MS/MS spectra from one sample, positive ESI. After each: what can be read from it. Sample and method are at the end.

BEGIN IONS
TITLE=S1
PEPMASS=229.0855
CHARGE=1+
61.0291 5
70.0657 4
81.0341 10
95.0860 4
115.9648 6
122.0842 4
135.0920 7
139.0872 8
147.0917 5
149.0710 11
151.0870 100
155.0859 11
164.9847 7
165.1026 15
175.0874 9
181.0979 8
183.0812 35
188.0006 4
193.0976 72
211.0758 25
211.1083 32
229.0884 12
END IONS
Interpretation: Best ion formula, uncertain: C14H13O3+. Retention 793 s.

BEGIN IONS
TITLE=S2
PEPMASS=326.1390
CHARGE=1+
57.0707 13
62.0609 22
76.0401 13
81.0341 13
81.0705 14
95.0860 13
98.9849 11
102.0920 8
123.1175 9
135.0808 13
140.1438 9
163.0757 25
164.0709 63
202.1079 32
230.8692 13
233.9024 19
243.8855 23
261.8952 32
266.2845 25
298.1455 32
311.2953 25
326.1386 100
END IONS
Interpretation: Best ion formula, uncertain: C19H20NO4+. Retention 793 s.
Annotated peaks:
57.0707 C4H9+
62.0609 C2H8NO+
76.0401 C2H6NO2+
81.0341 C5H5O+
81.0705 C6H9+
95.0860 C7H11+
102.0920 C5H12NO+
123.1175 C9H15+
135.0808 C9H11O+ loss of C10H9NO3
163.0757 C10H11O2+ loss of C9H9NO2
164.0709 C9H10NO2+ loss of C10H10O2
298.1455 C18H20NO3+ loss of CO
326.1386 precursor

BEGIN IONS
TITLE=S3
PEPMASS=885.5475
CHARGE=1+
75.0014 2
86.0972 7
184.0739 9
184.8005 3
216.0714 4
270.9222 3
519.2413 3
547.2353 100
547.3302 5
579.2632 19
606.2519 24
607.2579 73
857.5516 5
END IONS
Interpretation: [M+H]+ of C55H72N4O6; a weak lead is Pheophytin-b, C=Cc1c(C)c2cc3nc(c4c5[nH]c(cc6nc(cc1[nH]2)C(C=O)=C6CC)c(C)c5C(=O)C4C(=O)OC)C(CCC(=O)OCC=C(C)CCCC(C)CCCC(C)CCCC(C)C)C3C or something close to it. Retention 794 s.
Annotated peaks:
86.0972 C5H12N+
547.2353 C33H31N4O4+
547.3302 C32H43N4O4+
579.2632 C34H35N4O5+
606.2519 C35H34N4O6+•
607.2579 C35H35N4O6+
Possible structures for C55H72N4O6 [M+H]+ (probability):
Pheophytin-b, C=Cc1c(C)c2cc3nc(c4c5[nH]c(cc6nc(cc1[nH]2)C(C=O)=C6CC)c(C)c5C(=O)C4C(=O)OC)C(CCC(=O)OCC=C(C)CCCC(C)CCCC(C)CCCC(C)C)C3C, p=66%
not listed, p=34%

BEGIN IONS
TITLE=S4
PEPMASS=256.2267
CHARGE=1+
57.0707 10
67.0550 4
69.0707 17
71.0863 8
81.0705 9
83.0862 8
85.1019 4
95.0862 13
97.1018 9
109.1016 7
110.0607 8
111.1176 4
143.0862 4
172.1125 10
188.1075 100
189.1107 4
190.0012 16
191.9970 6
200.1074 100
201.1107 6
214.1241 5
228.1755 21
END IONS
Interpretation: Best ion formula, uncertain: C15H30NO2+. Another ion of the same compound would help confirm this. Retention 794 s.

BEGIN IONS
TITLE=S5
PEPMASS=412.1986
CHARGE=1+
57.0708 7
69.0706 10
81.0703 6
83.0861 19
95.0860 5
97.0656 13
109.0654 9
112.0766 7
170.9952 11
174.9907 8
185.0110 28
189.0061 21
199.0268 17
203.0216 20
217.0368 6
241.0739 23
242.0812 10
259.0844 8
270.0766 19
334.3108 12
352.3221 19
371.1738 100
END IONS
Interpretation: By mass alone: 112.0766 C6H10NO+, 109.0654 C7H9O+, 97.0656 C6H9O+, 95.0860 C7H11+, 83.0861 C6H11+, 81.0703 C6H9+, 69.0706 C5H9+, 57.0708 C4H9+. Formula: undetermined. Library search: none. Retention 794 s.

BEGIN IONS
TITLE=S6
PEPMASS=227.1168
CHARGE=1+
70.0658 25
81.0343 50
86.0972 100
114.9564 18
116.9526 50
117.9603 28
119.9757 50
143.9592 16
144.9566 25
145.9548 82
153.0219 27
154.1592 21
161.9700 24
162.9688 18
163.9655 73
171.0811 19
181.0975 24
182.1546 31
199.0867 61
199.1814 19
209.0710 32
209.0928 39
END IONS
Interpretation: Mass differences fit C2H4 to 199.0867, C2H8NO4P to 86.0972. By mass alone: 86.0972 C5H12N+, 81.0343 C5H5O+, 70.0658 C4H8N+. Formula: undetermined. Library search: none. Retention 794 s.

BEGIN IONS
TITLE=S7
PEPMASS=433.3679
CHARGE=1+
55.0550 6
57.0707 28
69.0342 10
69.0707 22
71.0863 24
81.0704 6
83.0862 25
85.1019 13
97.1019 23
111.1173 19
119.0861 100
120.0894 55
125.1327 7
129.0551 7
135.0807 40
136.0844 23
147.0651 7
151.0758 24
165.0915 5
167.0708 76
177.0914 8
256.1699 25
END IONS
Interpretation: Ion C28H49O3+, likely [M+H]+ of C28H48O3; structure open. Class: Prenol lipids. Retention 795 s.
Annotated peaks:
55.0550 C4H7+
57.0707 C4H9+
69.0342 C4H5O+
69.0707 C5H9+
71.0863 C5H11+
81.0704 C6H9+
83.0862 C6H11+
85.1019 C6H13+
97.1019 C7H13+
111.1173 C8H15+
119.0861 C9H11+
125.1327 C9H17+
129.0551 C6H9O3+
135.0807 C9H11O+
151.0758 C9H11O2+
165.0915 C10H13O2+
167.0708 C9H11O3+
177.0914 C11H13O2+

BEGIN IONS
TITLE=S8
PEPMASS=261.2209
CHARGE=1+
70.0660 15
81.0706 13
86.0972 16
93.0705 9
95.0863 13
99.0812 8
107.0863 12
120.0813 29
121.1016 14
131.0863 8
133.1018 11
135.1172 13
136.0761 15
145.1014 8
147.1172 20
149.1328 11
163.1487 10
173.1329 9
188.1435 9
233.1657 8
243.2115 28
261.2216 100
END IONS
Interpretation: Mass differences fit H2O to 243.2115. By mass alone: 173.1329 C13H17+, 163.1487 C12H19+, 149.1328 C11H17+, 147.1172 C11H15+, 145.1014 C11H13+, 135.1172 C10H15+, 133.1018 C10H13+, 131.0863 C10H11+, 121.1016 C9H13+, 107.0863 C8H11+, 99.0812 C6H11O+, 95.0863 C7H11+, 93.0705 C7H9+, 81.0706 C6H9+. Formula: undetermined. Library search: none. Retention 795 s.

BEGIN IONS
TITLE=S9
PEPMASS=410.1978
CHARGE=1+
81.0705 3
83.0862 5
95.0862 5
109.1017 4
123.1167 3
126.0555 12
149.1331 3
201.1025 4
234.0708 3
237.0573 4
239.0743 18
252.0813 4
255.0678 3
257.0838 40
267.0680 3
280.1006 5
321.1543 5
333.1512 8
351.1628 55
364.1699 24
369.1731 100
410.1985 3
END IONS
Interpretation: By mass alone: 126.0555 C6H8NO2+, 95.0862 C7H11+. Formula: undetermined. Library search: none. Retention 795 s.

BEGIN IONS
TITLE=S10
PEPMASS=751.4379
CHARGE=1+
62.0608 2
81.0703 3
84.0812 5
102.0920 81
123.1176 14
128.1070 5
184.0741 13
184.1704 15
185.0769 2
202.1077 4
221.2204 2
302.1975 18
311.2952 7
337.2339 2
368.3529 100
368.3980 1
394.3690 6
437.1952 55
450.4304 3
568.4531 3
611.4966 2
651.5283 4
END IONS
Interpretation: By mass alone: 123.1176 C9H15+, 102.0920 C5H12NO+, 84.0812 C5H10N+. Candidate ion formulas, none certain: C39H63N2O12+ 0.14. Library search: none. Retention 795 s.

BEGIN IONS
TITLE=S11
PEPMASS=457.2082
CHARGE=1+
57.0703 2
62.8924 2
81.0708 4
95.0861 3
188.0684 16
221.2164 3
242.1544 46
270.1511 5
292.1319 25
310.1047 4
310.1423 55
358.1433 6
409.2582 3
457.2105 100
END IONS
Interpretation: Candidate ion formulas, none certain: C23H29N4O6+ 0.56. Top candidate: [M+H]+ of C23H28N4O6. If C23H29N4O6+: fragment formulas: 310.1047 C13H16N3O6+, 270.1511 C17H20NO2+, 242.1544 C16H20NO+, 188.0684 C6H10N3O4+, 95.0861 C7H11+, 81.0708 C6H9+. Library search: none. Retention 795 s.

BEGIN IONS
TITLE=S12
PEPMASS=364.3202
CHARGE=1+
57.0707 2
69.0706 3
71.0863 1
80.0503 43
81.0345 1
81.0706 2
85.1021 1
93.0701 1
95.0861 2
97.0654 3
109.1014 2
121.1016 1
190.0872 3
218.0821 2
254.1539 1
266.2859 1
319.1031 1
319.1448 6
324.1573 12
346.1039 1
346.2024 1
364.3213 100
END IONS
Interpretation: Best ion formula, uncertain: C23H42NO2+. Retention 796 s.
Annotated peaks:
57.0707 C4H9+
69.0706 C5H9+
80.0503 C5H6N+
81.0706 C6H9+
95.0861 C7H11+
97.0654 C6H9O+
364.3213 precursor

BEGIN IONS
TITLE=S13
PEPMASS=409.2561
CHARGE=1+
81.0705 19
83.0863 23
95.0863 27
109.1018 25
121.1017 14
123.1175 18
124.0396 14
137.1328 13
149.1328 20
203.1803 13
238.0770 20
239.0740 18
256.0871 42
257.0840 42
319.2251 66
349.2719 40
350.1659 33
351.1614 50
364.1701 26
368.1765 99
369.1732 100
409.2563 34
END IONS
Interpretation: By mass alone: 149.1328 C11H17+, 137.1328 C10H17+, 124.0396 C6H6NO2+, 123.1175 C9H15+, 121.1017 C9H13+, 109.1018 C8H13+, 95.0863 C7H11+, 83.0863 C6H11+, 81.0705 C6H9+. Formula: undetermined. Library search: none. Retention 796 s.

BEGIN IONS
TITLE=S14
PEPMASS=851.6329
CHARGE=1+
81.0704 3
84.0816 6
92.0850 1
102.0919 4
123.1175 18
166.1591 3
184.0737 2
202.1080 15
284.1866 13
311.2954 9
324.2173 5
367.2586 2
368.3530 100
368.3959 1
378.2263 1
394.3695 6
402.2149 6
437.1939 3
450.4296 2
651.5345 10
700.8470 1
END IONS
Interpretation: By mass alone: 123.1175 C9H15+, 84.0816 C5H10N+. Formula: undetermined. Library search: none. Retention 796 s.

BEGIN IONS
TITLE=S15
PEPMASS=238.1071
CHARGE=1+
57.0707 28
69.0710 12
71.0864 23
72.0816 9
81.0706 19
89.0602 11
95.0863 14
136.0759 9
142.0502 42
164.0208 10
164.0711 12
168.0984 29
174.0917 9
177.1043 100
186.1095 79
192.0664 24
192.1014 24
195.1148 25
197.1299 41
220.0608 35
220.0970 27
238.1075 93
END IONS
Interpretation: Ion C12H16NO4+, likely [M+H]+ of C12H15NO4; structure open. Retention 796 s.

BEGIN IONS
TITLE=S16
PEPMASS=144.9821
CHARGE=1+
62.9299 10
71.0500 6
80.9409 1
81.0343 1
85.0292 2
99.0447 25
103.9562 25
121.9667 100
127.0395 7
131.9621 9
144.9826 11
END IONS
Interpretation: Likely inorganic or metal-containing ion. Retention 796 s.

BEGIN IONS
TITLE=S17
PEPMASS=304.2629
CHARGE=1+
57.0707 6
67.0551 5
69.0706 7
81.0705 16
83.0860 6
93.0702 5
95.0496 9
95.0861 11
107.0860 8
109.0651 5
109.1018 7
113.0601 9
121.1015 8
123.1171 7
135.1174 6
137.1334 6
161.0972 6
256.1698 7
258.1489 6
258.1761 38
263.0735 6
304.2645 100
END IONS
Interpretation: Best ion formula, uncertain: C20H34NO+. Retention 796 s.
Annotated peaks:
57.0707 C4H9+
67.0551 C5H7+
69.0706 C5H9+
81.0705 C6H9+
83.0860 C6H11+
93.0702 C7H9+
95.0496 C6H7O+
95.0861 C7H11+
107.0860 C8H11+ loss of C12H23NO
109.0651 C7H9O+ loss of C13H25N
109.1018 C8H13+ loss of C12H21NO
121.1015 C9H13+ loss of C11H21NO
123.1171 C9H15+ loss of C11H19NO
135.1174 C10H15+ loss of C10H19NO
137.1334 C10H17+ loss of C10H17NO
161.0972 C11H13O+ loss of C9H21N
304.2645 precursor

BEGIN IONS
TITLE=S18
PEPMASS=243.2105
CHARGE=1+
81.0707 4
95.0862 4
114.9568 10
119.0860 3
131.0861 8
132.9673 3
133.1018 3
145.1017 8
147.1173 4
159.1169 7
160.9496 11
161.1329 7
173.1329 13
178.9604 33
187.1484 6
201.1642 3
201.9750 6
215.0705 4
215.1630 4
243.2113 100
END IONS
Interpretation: Best ion formula, uncertain: C18H27+. Another ion of the same compound would help confirm this. Retention 796 s.

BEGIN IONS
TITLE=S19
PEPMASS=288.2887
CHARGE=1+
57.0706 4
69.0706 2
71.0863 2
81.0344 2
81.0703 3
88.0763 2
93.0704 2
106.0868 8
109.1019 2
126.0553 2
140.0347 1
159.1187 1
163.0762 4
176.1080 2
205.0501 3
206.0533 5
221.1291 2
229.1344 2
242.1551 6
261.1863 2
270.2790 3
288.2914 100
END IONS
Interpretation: Best ion formula, uncertain: C17H38NO2+. A better scan would help confirm this. Retention 796 s.

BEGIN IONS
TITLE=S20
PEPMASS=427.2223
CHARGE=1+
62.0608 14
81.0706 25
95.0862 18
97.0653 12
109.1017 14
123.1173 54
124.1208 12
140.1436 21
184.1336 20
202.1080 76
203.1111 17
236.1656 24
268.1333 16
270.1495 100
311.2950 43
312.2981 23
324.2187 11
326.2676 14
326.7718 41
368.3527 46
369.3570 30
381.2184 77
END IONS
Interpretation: Ion C24H31N2O5+, likely [M+H]+ of C24H30N2O5; structure open. Retention 796 s.
Annotated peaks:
62.0608 C2H8NO+
81.0706 C6H9+
95.0862 C7H11+
97.0653 C6H9O+
109.1017 C8H13+
123.1173 C9H15+
140.1436 C9H18N+
184.1336 C10H18NO2+
202.1080 C9H16NO4+
236.1656 C14H22NO2+ loss of C10H9NO3
270.1495 C17H20NO2+ loss of C7H11NO3
381.2184 C23H29N2O3+ loss of CH2O2

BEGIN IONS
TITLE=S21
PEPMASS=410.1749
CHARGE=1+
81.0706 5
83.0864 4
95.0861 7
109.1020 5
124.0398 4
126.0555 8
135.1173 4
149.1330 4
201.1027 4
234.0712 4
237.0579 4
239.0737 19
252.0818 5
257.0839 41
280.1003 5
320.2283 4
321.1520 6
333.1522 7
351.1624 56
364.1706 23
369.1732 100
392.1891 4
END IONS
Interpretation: Mass differences fit CH2O2 to 364.1706. Candidate ion formulas, none certain: C27H24NO3+ 0.74; C19H28N3O5S+ 0.26. Top candidate: [M+H]+ of C27H23NO3. If C27H24NO3+: fragments: 364.1706 C26H22NO+, 252.0818 C19H10N+, 126.0555 C6H8NO2+, 109.1020 C8H13+, 95.0861 C7H11+, 81.0706 C6H9+. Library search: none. Retention 797 s.

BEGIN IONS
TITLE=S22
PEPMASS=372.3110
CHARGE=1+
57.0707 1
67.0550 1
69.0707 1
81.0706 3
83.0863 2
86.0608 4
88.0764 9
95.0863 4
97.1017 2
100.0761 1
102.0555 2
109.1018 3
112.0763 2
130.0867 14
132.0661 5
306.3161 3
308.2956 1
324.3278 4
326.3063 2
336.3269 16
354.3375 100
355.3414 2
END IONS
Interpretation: The ion is C21H42NO4+. Some main peaks are unassigned, so the spectrum may be mixed. Retention 797 s.

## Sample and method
Source given for the study: cereal vinegar sediment (food)
MS platform: Q Exactive HF-X
Run details: material: cereal vinegar sediment; method: positive mode, HSS T3, Q Exactive HF-X; extract: 80% methanol
Project: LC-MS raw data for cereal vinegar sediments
